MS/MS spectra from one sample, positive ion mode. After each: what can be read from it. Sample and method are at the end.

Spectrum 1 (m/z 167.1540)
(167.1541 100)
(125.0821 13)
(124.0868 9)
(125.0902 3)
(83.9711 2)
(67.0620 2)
Best ion formula, uncertain: C10H19N2+. A better scan would help confirm this. RT 471 s.

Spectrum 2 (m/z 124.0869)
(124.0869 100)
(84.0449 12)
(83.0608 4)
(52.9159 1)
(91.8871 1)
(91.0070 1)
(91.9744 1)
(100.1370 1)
Composition C6H10N3+; not identified further. A better scan would help confirm this. RT 476 s.

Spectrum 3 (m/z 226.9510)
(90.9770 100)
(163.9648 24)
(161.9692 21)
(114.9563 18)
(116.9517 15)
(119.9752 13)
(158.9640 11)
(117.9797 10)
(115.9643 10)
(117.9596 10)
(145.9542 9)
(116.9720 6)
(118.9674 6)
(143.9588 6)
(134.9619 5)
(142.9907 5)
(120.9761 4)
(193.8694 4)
Likely inorganic or metal-containing ion. (p = 0.80). RT 476 s.

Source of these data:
Organism or sample type: Homo sapiens
MS platform: Q Exactive
Study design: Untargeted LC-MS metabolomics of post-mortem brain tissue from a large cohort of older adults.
Sample: material: brain tissue
Title: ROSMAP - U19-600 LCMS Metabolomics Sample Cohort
Tags: brain
Repository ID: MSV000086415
